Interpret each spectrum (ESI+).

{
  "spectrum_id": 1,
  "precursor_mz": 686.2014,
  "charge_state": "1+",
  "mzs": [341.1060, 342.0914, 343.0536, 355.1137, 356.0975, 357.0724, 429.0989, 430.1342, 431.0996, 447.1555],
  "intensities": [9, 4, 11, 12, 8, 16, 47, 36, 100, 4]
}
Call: Reads as siloxane background ion. This scan alone may not settle the call. Estimated probability 0.93. RT = 3701 s

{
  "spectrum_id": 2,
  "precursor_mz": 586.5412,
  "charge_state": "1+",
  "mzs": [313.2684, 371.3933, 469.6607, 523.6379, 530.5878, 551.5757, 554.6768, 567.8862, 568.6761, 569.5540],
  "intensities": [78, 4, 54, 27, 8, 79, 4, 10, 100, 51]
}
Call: Ion formula probably C35H72NO5+. Some main peaks are unassigned, so the spectrum may be mixed. RT = 3703 s

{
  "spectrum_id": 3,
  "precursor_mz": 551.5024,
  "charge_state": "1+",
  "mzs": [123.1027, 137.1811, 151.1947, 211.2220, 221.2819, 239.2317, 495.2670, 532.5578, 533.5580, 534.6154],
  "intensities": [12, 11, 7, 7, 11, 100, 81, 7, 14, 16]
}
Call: Ion formula probably C35H67O4+. RT = 3706 s

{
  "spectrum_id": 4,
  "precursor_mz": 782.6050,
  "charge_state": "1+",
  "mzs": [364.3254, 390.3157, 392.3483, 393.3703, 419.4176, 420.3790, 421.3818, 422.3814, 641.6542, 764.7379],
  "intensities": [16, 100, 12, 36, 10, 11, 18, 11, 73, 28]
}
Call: Probably PE 40:2, C45H86NO8P, as [M+H-H2O]+. RT = 3711 s

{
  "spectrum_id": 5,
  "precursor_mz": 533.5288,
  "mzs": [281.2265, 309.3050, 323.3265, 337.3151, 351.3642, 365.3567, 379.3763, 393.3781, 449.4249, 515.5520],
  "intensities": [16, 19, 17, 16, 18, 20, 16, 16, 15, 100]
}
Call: Ion formula probably C36H69O2+. Some main peaks are unassigned, so the spectrum may be mixed. RT = 3713 s

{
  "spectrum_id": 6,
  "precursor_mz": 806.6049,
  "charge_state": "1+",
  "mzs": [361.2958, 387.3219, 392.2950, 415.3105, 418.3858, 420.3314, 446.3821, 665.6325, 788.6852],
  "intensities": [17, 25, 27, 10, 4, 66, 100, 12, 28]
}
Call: Ion formula probably C47H85NO7P+. RT = 3717 s

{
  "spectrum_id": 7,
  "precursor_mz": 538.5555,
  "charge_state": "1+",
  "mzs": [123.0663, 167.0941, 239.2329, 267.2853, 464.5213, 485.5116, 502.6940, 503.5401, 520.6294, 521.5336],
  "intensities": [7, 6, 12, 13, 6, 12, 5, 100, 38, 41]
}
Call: Ion formula probably C35H72NO2+. RT = 3725 s

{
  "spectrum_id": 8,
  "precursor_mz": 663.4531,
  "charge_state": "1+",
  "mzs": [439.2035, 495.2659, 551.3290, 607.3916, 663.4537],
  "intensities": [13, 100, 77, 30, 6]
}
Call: Likely Tris(2,4-di-tert-butylphenyl)phosphate, CC(C)(C)c1ccc(OP(=O)(Oc2ccc(C(C)(C)C)cc2C(C)(C)C)Oc2ccc(C(C)(C)C)cc2C(C)(C)C)c(C(C)(C)C)c1 or a close isomer (C42H63O4P, [M+H]+). Class: Organic phosphoric acids and derivatives. Estimated probability 0.75. RT = 3726 s.
Candidates for C42H63O4P [M+H]+, with the chance of each: Tris(2,4-di-tert-butylphenyl)phosphate, CC(C)(C)c1ccc(OP(=O)(Oc2ccc(C(C)(C)C)cc2C(C)(C)C)Oc2ccc(C(C)(C)C)cc2C(C)(C)C)c(C(C)(C)C)c1: 0.40 | tris(3,5-ditert-butylphenyl) phosphate, CC(C)(C)c1cc(OP(=O)(Oc2cc(C(C)(C)C)cc(C(C)(C)C)c2)Oc2cc(C(C)(C)C)cc(C(C)(C)C)c2)cc(C(C)(C)C)c1: 0.04 | not listed: 0.56
Assigned peaks: 439.2035 C26H32O4P+ | 495.2659 C30H40O4P+ | 551.3290 C34H48O4P+ | 607.3916 C38H56O4P+ | 663.4537 precursor

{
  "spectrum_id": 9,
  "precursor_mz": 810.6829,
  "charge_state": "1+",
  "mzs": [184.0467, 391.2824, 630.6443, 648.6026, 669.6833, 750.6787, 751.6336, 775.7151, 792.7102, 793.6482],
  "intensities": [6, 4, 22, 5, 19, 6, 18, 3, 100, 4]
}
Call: Ion formula probably C48H92NO8+. This scan alone may not settle the call. Some main peaks are unassigned, so the spectrum may be mixed. RT = 3730 s

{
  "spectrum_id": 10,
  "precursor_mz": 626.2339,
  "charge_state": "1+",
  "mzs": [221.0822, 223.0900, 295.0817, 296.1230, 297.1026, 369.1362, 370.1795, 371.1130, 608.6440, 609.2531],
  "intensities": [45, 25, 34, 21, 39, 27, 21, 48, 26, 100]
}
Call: Reads as siloxane background ion. This scan alone may not settle the call. Estimated probability 0.93. RT = 3737 s

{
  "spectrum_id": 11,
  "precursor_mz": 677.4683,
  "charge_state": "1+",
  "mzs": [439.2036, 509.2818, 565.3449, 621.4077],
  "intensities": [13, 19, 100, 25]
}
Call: Ion formula probably C43H66O4P+. Estimated probability 0.52. RT = 3737 s.
Assigned peaks: 439.2036 C26H32O4P+ | 509.2818 C31H42O4P+ | 565.3449 C35H50O4P+ | 621.4077 C39H58O4P+

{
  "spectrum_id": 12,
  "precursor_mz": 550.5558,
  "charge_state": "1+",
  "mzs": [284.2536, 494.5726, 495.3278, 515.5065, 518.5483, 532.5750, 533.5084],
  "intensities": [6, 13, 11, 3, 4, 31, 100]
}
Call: Ion formula probably C36H72NO2+. This scan alone may not settle the call. Some main peaks are unassigned, so the spectrum may be mixed. RT = 3740 s

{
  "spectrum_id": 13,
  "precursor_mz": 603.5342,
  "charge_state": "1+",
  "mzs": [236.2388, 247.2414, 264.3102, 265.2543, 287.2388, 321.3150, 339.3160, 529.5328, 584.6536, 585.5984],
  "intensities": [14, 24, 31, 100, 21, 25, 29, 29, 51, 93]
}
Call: Ion formula probably C39H71O4+. RT = 3741 s

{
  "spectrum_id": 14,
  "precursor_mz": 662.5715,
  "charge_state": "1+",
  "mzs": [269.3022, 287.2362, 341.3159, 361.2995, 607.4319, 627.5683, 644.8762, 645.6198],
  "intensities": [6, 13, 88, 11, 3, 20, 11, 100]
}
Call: Ion formula probably C41H76NO5+. Some main peaks are unassigned, so the spectrum may be mixed. RT = 3742 s

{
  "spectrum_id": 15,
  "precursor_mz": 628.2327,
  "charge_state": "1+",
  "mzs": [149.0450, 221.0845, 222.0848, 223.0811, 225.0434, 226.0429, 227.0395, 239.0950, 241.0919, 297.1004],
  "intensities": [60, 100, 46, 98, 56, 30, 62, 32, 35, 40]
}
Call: Formula: undetermined. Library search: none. RT = 3743 s

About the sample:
Organism: Homo sapiens
Mass spectrometer: LTQ Orbitrap Velos
Study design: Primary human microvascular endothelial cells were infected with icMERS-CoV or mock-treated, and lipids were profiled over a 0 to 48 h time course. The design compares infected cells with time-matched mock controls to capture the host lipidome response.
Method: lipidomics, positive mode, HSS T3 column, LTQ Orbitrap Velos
Treatment: icMERS-CoV infection
Time: 36 h
Material: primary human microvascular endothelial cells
Extract: MPLEx chloroform phase (lipids)
Project: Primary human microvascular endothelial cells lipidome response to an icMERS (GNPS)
